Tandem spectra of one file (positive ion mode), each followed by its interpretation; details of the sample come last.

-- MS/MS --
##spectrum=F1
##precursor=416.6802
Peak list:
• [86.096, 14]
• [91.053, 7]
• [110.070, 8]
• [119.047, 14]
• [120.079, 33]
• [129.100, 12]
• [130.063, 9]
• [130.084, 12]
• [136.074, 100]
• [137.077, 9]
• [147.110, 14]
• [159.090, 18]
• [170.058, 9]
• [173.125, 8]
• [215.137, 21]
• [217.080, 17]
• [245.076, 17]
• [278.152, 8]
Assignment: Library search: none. No formula scored well. Fragments with one fitting formula: 159.090 C10H11N2+, 86.096 C5H12N+. Often a marker: 159.090 (tryptophan immonium); isomers are possible. It comes off at 3.0 min.

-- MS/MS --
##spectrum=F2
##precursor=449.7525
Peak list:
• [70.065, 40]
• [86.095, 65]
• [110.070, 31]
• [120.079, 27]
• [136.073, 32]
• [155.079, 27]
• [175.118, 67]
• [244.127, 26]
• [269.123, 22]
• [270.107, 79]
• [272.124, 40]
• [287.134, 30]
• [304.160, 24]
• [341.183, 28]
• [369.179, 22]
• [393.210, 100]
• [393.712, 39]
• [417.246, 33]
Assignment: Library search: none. No formula scored well. Fragments with one fitting formula: 86.095 C5H12N+, 70.065 C4H8N+. Often a marker: 86.095 (leucine or isoleucine immonium), 70.065 (proline immonium); isomers are possible. It comes off at 3.0 min.

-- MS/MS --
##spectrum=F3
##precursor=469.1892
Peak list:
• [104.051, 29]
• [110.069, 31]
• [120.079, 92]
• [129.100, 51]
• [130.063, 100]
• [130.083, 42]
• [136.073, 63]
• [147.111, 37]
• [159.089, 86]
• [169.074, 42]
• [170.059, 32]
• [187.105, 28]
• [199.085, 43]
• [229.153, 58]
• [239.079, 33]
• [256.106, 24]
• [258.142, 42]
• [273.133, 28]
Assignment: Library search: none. Formula candidates: C24H29N4O4S+ 0.48; C20H29N4O9+ 0.09. Fragments with one fitting formula: 147.111 C6H15N2O2+, 130.063 C9H8N+. Often a marker: 130.063 (indole methylene); isomers are possible. It comes off at 3.0 min.

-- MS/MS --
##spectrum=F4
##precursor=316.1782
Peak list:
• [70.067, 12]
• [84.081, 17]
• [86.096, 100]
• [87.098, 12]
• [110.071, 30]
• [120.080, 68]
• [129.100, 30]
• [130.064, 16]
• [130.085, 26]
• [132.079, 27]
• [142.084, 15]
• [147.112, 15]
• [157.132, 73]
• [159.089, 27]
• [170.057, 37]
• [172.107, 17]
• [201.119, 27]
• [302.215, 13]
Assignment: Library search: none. No formula scored well. Fragments with one fitting formula: 130.064 C9H8N+, 86.096 C5H12N+, 84.081 C5H10N+. Often a marker: 130.064 (indole methylene), 86.096 (leucine or isoleucine immonium), 84.081 (lysine or pipecolate immonium); isomers are possible. It comes off at 3.0 min.

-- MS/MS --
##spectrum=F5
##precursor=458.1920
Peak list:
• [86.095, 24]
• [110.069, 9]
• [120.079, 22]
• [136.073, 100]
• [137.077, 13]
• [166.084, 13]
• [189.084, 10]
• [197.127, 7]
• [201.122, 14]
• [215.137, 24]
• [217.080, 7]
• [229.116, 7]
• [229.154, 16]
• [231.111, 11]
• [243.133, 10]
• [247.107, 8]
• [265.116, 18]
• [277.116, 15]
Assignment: [M+H]+ of C23H27N3O7; a weak lead is Tyr-Glu-Phe, NC(Cc1ccc(O)cc1)C(=O)NC(CCC(=O)O)C(=O)NC(Cc1ccccc1)C(=O)O or something close to it. It comes off at 3.1 min.
Ranked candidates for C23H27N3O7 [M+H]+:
  62% Tyr-Glu-Phe, NC(Cc1ccc(O)cc1)C(=O)NC(CCC(=O)O)C(=O)NC(Cc1ccccc1)C(=O)O
  7% Glu-Tyr-Phe, NC(CCC(=O)O)C(=O)NC(Cc1ccc(O)cc1)C(=O)NC(Cc1ccccc1)C(=O)O
  31% not listed
Peak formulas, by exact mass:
  86.095 C5H12N+
  110.069 C5H8N3+
  136.073 C8H10NO+
  166.084 C9H12NO2+
  189.084 C7H13N2O4+
  197.127 C10H17N2O2+
  201.122 C9H17N2O3+
  215.137 C10H19N2O3+
  217.080 C8H13N2O5+
  229.116 C10H17N2O4+
  229.154 C14H19N3+•
  231.111 C13H15N2O2+
  247.107 C13H15N2O3+
  265.116 C13H17N2O4+
  277.116 C14H17N2O4+

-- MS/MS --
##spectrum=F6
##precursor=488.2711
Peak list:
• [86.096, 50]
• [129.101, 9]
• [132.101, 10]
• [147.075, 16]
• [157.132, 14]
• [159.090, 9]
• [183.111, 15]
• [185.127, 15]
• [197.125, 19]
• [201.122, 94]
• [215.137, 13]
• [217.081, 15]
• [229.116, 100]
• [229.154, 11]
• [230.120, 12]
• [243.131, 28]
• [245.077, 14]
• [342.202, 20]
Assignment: Best ion formula, uncertain: C21H38N5O8+. It comes off at 2.9 min.
Peak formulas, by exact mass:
  86.096 C5H12N+
  129.101 C6H13N2O+
  132.101 C6H14NO2+
  147.075 C5H11N2O3+
  157.132 C8H17N2O+
  159.090 C10H11N2+
  183.111 C9H15N2O2+
  185.127 C9H17N2O2+
  201.122 C9H17N2O3+
  215.137 C10H19N2O3+
  217.081 C8H13N2O5+
  229.116 C10H17N2O4+
  229.154 C11H21N2O3+
  243.131 C11H19N2O4+

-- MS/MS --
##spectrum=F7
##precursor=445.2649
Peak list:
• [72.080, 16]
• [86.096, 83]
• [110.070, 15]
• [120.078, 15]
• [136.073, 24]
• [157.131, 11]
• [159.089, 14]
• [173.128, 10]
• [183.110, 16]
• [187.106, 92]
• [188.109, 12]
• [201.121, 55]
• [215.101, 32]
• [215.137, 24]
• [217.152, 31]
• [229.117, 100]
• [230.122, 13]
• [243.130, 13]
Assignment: Likely formula C20H36N4O7 ([M+H]+, ion C20H37N4O7+). It comes off at 3.0 min.
Peak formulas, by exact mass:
  72.080 C4H10N+
  86.096 C5H12N+
  110.070 C5H8N3+
  157.131 C8H17N2O+
  173.128 C8H17N2O2+
  183.110 C9H15N2O2+
  187.106 C8H15N2O3+
  201.121 C9H17N2O3+
  215.101 C9H15N2O4+
  215.137 C10H19N2O3+
  217.152 C10H21N2O3+
  229.117 C10H17N2O4+
  243.130 C11H19N2O4+

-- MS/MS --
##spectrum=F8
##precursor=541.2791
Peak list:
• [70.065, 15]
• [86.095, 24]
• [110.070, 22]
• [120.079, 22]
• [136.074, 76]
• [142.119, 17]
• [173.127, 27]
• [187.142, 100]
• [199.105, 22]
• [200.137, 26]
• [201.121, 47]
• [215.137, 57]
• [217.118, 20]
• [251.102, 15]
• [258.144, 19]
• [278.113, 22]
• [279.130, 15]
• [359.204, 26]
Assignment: Best ion formula, uncertain: C24H41N6O6S+. Another ion of the same compound would help confirm this. It comes off at 2.9 min.
Peak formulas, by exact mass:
  70.065 C4H8N+
  86.095 C5H12N+
  110.070 C5H8N3+
  136.074 C8H10NO+
  173.127 C8H17N2O2+
  187.142 C9H19N2O2+
  199.105 C9H15N2O3+
  200.137 C9H18N3O2+
  201.121 C9H17N2O3+
  215.137 C10H19N2O3+
  217.118 C10H13N6+
  279.130 C14H19N2O4+

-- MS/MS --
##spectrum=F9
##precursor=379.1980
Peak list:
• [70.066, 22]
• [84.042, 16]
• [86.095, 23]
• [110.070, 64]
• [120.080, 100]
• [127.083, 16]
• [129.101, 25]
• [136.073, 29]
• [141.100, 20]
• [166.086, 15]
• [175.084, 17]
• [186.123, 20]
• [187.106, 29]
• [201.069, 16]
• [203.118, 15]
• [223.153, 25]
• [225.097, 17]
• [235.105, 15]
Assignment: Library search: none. No formula scored well. Fragments with one fitting formula: 86.095 C5H12N+. Often a marker: 86.095 (leucine or isoleucine immonium); isomers are possible. It comes off at 2.9 min.

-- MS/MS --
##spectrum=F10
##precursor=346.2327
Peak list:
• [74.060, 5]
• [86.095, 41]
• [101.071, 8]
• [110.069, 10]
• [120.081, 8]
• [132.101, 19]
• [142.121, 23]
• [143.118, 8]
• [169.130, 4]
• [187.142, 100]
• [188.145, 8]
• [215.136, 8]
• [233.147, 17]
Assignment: [M+H]+ of C16H31N3O5; a weak lead is Thr-Leu-Ile, CCC(C)C(NC(=O)C(CC(C)C)NC(=O)C(N)C(C)O)C(=O)O or something close to it. Likely class: Polypeptides. It comes off at 3.1 min.
Ranked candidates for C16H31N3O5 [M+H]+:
  10% Thr-Ile-Leu, CCC(C)C(NC(=O)C(N)C(C)O)C(=O)NC(CC(C)C)C(=O)O
  8% Thr-Ile-Ile, CCC(C)C(NC(=O)C(NC(=O)C(N)C(C)O)C(C)CC)C(=O)O
  5% Thr-Leu-Ile, CCC(C)C(NC(=O)C(CC(C)C)NC(=O)C(N)C(C)O)C(=O)O
  4% Thr-Leu-Leu, CC(C)CC(NC(=O)C(CC(C)C)NC(=O)C(N)C(C)O)C(=O)O
  73% not listed
Peak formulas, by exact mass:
  74.060 C3H8NO+
  86.095 C5H12N+
  101.071 C4H9N2O+
  110.069 C5H8N3+
  132.101 C6H14NO2+
  142.121 C8H16NO+
  187.142 C9H19N2O2+
  215.136 C10H19N2O3+
  233.147 C10H21N2O4+

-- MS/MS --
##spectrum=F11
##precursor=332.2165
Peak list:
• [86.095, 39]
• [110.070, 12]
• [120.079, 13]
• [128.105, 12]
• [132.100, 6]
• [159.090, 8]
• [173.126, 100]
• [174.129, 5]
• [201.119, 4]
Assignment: [M+H]+ of C15H29N3O5; a weak lead is Ser-Ile-Leu, CCC(C)C(NC(=O)C(N)CO)C(=O)NC(CC(C)C)C(=O)O or something close to it. Likely class: Carboxylic acids and derivatives. It comes off at 3.1 min.
Ranked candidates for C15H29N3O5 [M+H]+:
  16% Ser-Ile-Ile, CCC(C)C(NC(=O)C(NC(=O)C(N)CO)C(C)CC)C(=O)O
  10% Ser-Ile-Leu, CCC(C)C(NC(=O)C(N)CO)C(=O)NC(CC(C)C)C(=O)O
  4% Ser-Leu-Leu, CC(C)CC(NC(=O)C(CC(C)C)NC(=O)C(N)CO)C(=O)O
  4% Ser-Leu-Ile, CCC(C)C(NC(=O)C(CC(C)C)NC(=O)C(N)CO)C(=O)O
  66% not listed
Peak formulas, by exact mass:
  86.095 C5H12N+
  110.070 C5H8N3+
  128.105 C7H14NO+
  132.100 C6H14NO2+
  159.090 C10H11N2+
  173.126 C8H17N2O2+

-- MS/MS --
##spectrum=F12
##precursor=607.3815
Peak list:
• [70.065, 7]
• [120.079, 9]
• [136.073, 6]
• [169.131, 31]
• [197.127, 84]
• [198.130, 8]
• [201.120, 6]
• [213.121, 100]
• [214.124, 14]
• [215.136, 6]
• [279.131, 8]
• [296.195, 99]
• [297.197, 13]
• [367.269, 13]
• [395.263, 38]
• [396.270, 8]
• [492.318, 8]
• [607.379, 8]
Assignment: [M+H]+ of C30H50N6O7; a weak lead is CC(C)C(NC(=O)C1CCCN1)C(=O)NC(C(=O)NC(C(=O)N1CCCC1C(=O)N1CCCC1C(=O)O)C(C)C)C(C)C or something close to it. Likely class: Polypeptides. It comes off at 3.2 min.
Ranked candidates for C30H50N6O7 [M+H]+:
  63% CC(C)C(NC(=O)C1CCCN1)C(=O)NC(C(=O)NC(C(=O)N1CCCC1C(=O)N1CCCC1C(=O)O)C(C)C)C(C)C
  4% CC(C)C(N)C(=O)N1CCCC1C(=O)NC(C(=O)NC(C(=O)N1CCCC1C(=O)N1CCCC1C(=O)O)C(C)C)C(C)C (in silico)
  33% not listed
Peak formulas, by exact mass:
  70.065 C4H8N+
  169.131 C9H17N2O+
  197.127 C10H17N2O2+
  213.121 C10H17N2O3+
  215.136 C10H19N2O3+
  296.195 C15H26N3O3+
  607.379 C30H51N6O7+ (precursor)

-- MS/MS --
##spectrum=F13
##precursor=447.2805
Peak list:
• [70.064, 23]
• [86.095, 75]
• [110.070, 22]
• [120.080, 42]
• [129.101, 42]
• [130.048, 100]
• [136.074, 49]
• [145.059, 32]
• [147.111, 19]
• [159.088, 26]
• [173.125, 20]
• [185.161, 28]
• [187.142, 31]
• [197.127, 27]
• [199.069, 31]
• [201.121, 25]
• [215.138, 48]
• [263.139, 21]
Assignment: Likely formula C20H38N4O7 ([M+H]+, ion C20H39N4O7+). This scan alone may not settle the call. It comes off at 2.9 min.
Peak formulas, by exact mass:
  70.064 C4H8N+
  86.095 C5H12N+
  110.070 C5H8N3+
  129.101 C6H13N2O+
  130.048 C5H8NO3+
  136.074 C8H10NO+
  145.059 C5H9N2O3+
  147.111 C6H15N2O2+
  187.142 C9H19N2O2+
  197.127 C10H17N2O2+
  199.069 C8H11N2O4+
  201.121 C9H17N2O3+
  215.138 C10H19N2O3+

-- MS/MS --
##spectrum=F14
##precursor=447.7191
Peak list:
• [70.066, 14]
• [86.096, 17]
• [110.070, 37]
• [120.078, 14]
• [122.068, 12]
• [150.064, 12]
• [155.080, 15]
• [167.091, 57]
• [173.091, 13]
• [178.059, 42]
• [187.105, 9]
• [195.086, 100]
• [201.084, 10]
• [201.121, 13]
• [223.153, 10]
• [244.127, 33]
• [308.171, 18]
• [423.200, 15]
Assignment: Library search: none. No formula scored well. Fragments with one fitting formula: 86.096 C5H12N+, 70.066 C4H8N+. Often a marker: 86.096 (leucine or isoleucine immonium); isomers are possible. It comes off at 3.1 min.

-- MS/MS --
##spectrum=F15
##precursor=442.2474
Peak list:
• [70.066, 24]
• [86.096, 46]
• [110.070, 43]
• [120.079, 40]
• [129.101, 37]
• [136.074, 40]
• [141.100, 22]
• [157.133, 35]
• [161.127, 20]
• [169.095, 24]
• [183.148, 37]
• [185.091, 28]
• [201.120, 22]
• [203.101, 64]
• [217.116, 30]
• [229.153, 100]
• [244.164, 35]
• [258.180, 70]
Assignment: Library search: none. No formula scored well. Fragments with one fitting formula: 157.133 C8H17N2O+, 86.096 C5H12N+, 70.066 C4H8N+. Often a marker: 86.096 (leucine or isoleucine immonium), 70.066 (proline immonium); isomers are possible. It comes off at 2.9 min.

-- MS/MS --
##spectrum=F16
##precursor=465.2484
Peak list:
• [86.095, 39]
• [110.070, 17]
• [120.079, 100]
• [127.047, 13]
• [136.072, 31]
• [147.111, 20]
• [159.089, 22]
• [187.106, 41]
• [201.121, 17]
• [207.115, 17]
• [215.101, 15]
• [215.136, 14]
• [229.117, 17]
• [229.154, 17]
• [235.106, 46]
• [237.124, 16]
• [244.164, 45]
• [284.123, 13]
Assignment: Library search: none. Formula candidates: C26H33N4O4+ 0.18. Fragments with one fitting formula: 147.111 C6H15N2O2+, 86.095 C5H12N+. Often a marker: 86.095 (leucine or isoleucine immonium); isomers are possible. It comes off at 3.1 min.

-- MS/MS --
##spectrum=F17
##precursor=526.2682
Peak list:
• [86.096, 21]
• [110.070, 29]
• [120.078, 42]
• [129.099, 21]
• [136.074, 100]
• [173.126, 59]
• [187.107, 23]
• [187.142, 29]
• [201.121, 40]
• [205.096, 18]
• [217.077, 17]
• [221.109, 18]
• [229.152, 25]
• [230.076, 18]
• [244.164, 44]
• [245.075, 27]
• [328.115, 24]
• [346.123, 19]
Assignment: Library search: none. No formula scored well. Fragments with one fitting formula: 86.096 C5H12N+. Often a marker: 86.096 (leucine or isoleucine immonium); isomers are possible. It comes off at 2.9 min.

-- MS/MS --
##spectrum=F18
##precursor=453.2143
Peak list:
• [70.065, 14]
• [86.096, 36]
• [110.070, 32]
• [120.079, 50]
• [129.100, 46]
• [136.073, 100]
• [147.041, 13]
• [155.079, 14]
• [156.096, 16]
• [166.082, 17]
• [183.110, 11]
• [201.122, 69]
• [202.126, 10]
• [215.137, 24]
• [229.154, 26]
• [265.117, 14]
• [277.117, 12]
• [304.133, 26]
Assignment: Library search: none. No formula scored well. Fragments with one fitting formula: 86.096 C5H12N+, 70.065 C4H8N+. Often a marker: 86.096 (leucine or isoleucine immonium); isomers are possible. It comes off at 3.1 min.

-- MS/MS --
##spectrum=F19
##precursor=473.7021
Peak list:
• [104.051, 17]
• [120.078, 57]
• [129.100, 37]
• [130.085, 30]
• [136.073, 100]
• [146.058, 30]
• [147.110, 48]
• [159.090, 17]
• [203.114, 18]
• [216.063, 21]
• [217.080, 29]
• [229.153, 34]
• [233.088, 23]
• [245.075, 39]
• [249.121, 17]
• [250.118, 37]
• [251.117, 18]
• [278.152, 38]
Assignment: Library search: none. No formula scored well. Fragments with one fitting formula: 159.090 C10H11N2+, 147.110 C6H15N2O2+. Often a marker: 159.090 (tryptophan immonium); isomers are possible. It comes off at 3.1 min.

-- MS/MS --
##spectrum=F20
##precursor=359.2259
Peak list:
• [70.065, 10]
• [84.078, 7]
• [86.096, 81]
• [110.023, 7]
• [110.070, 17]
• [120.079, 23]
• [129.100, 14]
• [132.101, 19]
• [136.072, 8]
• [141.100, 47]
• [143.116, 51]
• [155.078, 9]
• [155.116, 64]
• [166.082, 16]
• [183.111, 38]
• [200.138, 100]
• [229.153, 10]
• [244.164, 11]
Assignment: [M+H]+ of C16H30N4O5; a weak lead is Asn-Ile-Leu, CCC(C)C(NC(=O)C(N)CC(N)=O)C(=O)NC(CC(C)C)C(=O)O or something close to it. Likely class: Polypeptides. It comes off at 2.9 min.
Peak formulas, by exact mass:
  70.065 C4H8N+
  86.096 C5H12N+
  110.023 C5H4NO2+
  110.070 C5H8N3+
  129.100 C6H13N2O+
  132.101 C6H14NO2+
  141.100 C7H13N2O+
  143.116 C7H15N2O+
  155.116 C8H15N2O+
  183.111 C9H15N2O2+
  200.138 C9H18N3O2+
  229.153 C11H21N2O3+
  244.164 C11H22N3O3+

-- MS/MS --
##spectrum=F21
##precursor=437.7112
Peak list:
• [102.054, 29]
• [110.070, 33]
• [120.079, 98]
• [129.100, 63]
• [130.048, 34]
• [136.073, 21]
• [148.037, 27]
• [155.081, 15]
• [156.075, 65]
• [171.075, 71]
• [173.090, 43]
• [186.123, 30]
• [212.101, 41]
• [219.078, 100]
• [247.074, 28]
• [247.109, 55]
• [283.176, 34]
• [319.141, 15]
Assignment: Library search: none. No formula scored well. Fragments with one fitting formula: 102.054 C4H8NO2+. It comes off at 3.0 min.

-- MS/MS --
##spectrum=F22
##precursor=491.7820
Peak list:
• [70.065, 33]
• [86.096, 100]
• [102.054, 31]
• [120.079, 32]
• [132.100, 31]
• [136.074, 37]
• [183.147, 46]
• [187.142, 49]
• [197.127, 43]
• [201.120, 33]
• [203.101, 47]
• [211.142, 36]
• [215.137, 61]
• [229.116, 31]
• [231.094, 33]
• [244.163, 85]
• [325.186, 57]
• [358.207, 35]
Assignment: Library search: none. No formula scored well. Fragments with one fitting formula: 102.054 C4H8NO2+, 86.096 C5H12N+, 70.065 C4H8N+. Often a marker: 86.096 (leucine or isoleucine immonium), 70.065 (proline immonium); isomers are possible. It comes off at 2.9 min.

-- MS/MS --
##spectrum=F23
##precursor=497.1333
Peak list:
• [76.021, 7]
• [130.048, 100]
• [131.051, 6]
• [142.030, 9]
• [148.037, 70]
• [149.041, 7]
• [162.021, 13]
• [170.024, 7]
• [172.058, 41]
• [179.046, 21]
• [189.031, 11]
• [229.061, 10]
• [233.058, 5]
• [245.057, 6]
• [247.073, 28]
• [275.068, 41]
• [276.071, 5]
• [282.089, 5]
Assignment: Likely formula C20H24N4O9S ([M+H]+, ion C20H25N4O9S+). Likely class: Carboxylic acids and derivatives. It comes off at 2.9 min.
Ranked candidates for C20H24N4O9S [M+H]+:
  10% CC(=O)NC(CCC(=O)NC(CSC(=O)c1ccccc1NC=O)C(=O)NCC(=O)O)C(=O)O (in silico)
  90% not listed
Peak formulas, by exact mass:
  76.021 C2H6NS+
  130.048 C5H8NO3+
  142.030 C6H8NOS+
  148.037 C8H6NO2+
  162.021 C5H8NO3S+
  172.058 C7H10NO4+

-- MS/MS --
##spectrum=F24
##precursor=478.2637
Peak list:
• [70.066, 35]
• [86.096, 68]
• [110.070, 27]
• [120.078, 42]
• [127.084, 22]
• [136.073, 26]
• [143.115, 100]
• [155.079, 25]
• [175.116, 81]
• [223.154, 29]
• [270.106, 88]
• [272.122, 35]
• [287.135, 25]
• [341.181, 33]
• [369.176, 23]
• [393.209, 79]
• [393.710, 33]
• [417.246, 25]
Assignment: Likely formula C23H35N5O6 ([M+H]+, ion C23H36N5O6+). This scan alone may not settle the call. It comes off at 3.2 min.
Peak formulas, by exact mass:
  70.066 C4H8N+
  86.096 C5H12N+
  110.070 C5H8N3+
  127.084 C6H11N2O+
  155.079 C5H9N5O+•
  175.116 C6H15N4O2+
  223.154 C11H19N4O+
  270.106 C11H16N3O5+
  272.122 C11H18N3O5+
  287.135 C16H19N2O3+
  369.176 C21H25N2O4+
  393.209 C19H29N4O5+ (C4H7NO lost)
  417.246 C22H33N4O4+ (CH3NO2 lost)

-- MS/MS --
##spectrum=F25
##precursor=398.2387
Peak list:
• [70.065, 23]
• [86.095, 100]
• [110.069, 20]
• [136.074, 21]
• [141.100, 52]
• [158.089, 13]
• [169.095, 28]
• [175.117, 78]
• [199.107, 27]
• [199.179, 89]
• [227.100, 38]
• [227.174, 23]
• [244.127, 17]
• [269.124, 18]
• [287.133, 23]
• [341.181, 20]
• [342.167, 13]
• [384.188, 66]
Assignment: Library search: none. No formula scored well. Fragments with one fitting formula: 86.095 C5H12N+, 70.065 C4H8N+. Often a marker: 86.095 (leucine or isoleucine immonium), 70.065 (proline immonium); isomers are possible. It comes off at 2.8 min.

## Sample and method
Sample origin: Mus musculus
Acquired on: impact
Preparation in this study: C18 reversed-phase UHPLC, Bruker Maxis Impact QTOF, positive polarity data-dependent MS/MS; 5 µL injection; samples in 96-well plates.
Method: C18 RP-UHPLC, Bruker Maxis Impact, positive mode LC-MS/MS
